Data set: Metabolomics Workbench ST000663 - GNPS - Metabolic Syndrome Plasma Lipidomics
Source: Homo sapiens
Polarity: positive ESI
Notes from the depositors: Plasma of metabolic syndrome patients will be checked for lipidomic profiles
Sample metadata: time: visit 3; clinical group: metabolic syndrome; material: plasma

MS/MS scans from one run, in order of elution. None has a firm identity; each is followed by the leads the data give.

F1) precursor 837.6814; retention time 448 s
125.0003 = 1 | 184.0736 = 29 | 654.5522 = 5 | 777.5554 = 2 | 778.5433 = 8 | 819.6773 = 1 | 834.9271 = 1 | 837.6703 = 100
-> Likely the lipid SM 44:4;O2 (C49H93N2O6P, [M+H]+). Confidence 0.78.
Annotated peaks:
184.0736: C5H15NO4P+

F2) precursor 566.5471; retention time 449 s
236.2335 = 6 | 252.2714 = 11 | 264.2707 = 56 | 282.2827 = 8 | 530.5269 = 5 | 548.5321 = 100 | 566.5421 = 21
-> Tentative composition C36H72NO3+. This ion alone may not settle the call.

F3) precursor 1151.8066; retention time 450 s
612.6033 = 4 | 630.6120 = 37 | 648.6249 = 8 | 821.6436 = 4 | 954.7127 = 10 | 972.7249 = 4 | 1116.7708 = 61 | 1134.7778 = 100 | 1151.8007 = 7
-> The ion is C60H115N2O18+.

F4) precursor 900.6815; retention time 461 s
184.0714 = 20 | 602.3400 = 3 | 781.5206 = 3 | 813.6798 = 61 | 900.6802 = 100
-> Tentative composition C54H95NO7P+. This scan alone may not settle the call.

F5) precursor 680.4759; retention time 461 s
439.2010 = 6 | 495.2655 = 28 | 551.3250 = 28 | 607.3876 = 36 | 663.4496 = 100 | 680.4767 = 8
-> [M+NH4]+ of C42H63O4P; probably Tris(2,4-di-tert-butylphenyl)phosphate, CC(C)(C)c1ccc(OP(=O)(Oc2ccc(C(C)(C)C)cc2C(C)(C)C)Oc2ccc(C(C)(C)C)cc2C(C)(C)C)c(C(C)(C)C)c1 or a near isomer. Confidence 0.78.
Possible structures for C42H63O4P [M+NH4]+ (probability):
Tris(2,4-di-tert-butylphenyl)phosphate, CC(C)(C)c1ccc(OP(=O)(Oc2ccc(C(C)(C)C)cc2C(C)(C)C)Oc2ccc(C(C)(C)C)cc2C(C)(C)C)c(C(C)(C)C)c1, p=39%
tris(3,5-ditert-butylphenyl) phosphate, CC(C)(C)c1cc(OP(=O)(Oc2cc(C(C)(C)C)cc(C(C)(C)C)c2)Oc2cc(C(C)(C)C)cc(C(C)(C)C)c2)cc(C(C)(C)C)c1, p=4%
not listed, p=57%
Annotated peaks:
439.2010: C26H32O4P+
495.2655: C30H40O4P+
551.3250: C34H48O4P+
607.3876: C38H56O4P+ (C4H11N lost)
663.4496: C42H64O4P+ (NH3 lost)
680.4767: precursor

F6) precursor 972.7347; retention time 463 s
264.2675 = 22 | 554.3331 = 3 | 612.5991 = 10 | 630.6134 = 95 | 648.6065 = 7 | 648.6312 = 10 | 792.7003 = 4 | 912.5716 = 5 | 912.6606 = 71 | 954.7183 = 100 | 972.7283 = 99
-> Tentative composition C54H102NO13+. This scan alone may not settle the call.

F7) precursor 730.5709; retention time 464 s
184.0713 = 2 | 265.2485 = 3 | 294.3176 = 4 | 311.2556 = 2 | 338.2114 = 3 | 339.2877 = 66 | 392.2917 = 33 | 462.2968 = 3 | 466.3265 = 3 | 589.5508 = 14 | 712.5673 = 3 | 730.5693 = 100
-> Tentatively the lipid PE O-36:2 (C41H80NO7P, [M+H]+). Confidence 0.55.
Annotated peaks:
339.2877: C21H39O3+
392.2917: C20H43NO4P+
462.2968: C23H45NO6P+
466.3265: C23H49NO6P+
712.5673: C41H79NO6P+ (H2O lost)
730.5693: precursor

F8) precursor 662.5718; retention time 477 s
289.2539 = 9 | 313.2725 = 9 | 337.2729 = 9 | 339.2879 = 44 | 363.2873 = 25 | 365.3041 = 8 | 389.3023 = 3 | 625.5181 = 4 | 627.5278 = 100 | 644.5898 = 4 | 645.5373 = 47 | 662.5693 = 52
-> Tentative composition C41H76NO5+. This scan alone may not settle the call.

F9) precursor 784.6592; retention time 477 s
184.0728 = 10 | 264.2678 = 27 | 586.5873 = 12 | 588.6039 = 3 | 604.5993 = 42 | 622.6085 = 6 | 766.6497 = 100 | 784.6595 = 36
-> The ion is C46H90NO8+.

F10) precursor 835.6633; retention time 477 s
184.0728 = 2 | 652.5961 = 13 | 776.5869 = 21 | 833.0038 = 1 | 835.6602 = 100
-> Tentative composition C47H93N2NaO6P+. This scan alone may not settle the call.

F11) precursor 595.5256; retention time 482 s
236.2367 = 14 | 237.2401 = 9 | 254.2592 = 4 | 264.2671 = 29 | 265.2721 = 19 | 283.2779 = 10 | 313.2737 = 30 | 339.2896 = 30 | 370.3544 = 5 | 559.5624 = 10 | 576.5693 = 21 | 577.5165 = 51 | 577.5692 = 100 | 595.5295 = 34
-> The ion is C37H71O5+. Some main peaks are unassigned, so the spectrum may be mixed.

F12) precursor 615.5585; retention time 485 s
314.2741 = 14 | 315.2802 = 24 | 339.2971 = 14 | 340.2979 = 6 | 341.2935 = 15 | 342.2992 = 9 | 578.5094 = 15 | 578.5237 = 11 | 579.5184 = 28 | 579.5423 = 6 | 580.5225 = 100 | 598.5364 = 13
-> Mass differences fit NH3 to 598.5364, H2O + NH3 to 580.5225.

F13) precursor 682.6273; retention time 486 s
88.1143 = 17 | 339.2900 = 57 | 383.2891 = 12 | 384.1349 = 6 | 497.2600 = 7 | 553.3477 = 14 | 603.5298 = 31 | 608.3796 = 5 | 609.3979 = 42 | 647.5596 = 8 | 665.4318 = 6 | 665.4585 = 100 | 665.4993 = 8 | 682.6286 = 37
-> Tentative composition C42H84NO5+. This scan alone may not settle the call. Some main peaks are unassigned, so the spectrum may be mixed.

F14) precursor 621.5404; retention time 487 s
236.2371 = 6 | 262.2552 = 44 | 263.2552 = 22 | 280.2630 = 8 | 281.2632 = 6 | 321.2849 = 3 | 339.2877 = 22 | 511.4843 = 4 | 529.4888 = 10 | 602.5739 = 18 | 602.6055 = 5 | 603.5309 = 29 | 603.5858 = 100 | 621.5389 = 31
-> Tentative composition C39H73O5+. Some main peaks are unassigned, so the spectrum may be mixed.

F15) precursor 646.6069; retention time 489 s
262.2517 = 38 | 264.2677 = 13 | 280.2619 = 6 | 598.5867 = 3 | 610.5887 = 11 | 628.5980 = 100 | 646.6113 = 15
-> The ion is C42H80NO3+.

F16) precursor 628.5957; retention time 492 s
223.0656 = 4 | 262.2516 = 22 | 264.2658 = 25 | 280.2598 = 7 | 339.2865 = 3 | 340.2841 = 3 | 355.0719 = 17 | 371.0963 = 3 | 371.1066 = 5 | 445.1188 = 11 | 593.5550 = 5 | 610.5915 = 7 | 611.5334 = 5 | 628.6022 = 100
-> Tentative composition C42H78NO2+. This scan alone may not settle the call.

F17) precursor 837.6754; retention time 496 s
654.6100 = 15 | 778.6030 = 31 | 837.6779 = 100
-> The ion is C47H95N2NaO6P+. This scan alone may not settle the call.

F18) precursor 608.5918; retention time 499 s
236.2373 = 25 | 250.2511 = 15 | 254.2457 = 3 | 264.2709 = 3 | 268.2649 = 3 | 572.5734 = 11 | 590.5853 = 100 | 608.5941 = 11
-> Tentatively the lipid Cer 39:1;O2 (C39H77NO3, [M+H]+). Confidence 0.62.
Annotated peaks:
236.2373: C16H30N+
572.5734: C39H74NO+ (2 H2O lost)
590.5853: C39H76NO2+ (H2O lost)
608.5941: precursor

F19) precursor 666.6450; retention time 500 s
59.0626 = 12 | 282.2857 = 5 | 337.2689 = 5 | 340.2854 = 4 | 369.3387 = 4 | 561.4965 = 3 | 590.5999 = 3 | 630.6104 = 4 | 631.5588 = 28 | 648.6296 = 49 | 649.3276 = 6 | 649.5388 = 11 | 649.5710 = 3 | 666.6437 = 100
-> Reads as inorganic or metal-containing ion. This scan alone may not settle the call. Confidence 0.78.

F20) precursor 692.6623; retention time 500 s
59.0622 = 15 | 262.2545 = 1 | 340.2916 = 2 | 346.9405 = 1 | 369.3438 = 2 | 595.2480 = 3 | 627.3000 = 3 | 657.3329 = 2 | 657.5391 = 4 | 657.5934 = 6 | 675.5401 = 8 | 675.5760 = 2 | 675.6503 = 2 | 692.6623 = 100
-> Reads as inorganic or metal-containing ion. This scan alone may not settle the call. Confidence 0.77.

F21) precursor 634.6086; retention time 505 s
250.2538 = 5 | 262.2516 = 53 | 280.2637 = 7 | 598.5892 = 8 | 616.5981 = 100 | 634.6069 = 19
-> The ion is C41H80NO3+.

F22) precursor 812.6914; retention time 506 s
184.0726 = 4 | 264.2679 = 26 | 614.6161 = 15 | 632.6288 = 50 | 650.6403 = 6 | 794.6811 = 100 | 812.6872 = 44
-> Tentative composition C48H94NO8+. This ion alone may not settle the call.

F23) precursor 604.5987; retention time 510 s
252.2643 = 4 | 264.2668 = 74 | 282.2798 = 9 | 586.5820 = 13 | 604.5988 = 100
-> The ion is C40H78NO2+. This scan alone may not settle the call.

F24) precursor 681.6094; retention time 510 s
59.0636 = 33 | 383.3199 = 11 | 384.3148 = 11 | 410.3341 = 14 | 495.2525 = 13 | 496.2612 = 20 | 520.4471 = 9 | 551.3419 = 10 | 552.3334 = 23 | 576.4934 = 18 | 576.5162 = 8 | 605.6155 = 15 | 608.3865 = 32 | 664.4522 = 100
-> The ion is C41H81N2O5+. This ion alone may not settle the call.

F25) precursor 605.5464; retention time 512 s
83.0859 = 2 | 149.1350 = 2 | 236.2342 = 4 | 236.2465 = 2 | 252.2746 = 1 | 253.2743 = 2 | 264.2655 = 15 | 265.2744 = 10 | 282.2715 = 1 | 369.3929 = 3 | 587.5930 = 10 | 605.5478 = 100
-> Tentative composition C39H73O4+. This ion alone may not settle the call.

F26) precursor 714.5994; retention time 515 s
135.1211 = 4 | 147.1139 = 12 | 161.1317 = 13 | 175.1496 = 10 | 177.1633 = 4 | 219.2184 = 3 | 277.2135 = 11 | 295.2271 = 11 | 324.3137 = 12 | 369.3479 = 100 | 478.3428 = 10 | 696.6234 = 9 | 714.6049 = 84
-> Tentative composition C45H80NO5+. This ion alone may not settle the call.

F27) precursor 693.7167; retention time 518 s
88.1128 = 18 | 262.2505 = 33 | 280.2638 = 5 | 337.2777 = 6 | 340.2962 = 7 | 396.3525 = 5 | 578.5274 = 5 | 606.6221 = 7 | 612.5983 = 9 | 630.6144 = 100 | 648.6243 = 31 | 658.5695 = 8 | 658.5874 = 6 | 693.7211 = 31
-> Reads as inorganic or metal-containing ion. This scan alone may not settle the call. Confidence 0.78.

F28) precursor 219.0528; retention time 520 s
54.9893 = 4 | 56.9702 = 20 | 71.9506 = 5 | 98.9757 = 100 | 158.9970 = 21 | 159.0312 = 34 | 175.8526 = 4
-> Reads as metal adduct ion. Confidence 0.60.

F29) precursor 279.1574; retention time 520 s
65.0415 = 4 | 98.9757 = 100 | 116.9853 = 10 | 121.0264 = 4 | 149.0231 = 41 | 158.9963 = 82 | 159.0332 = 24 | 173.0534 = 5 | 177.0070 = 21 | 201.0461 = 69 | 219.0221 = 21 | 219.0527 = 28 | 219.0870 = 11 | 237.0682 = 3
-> Probably not a sample metabolite as such: calcium adduct ion, CaC10H27N2O4+. Confidence 0.73.
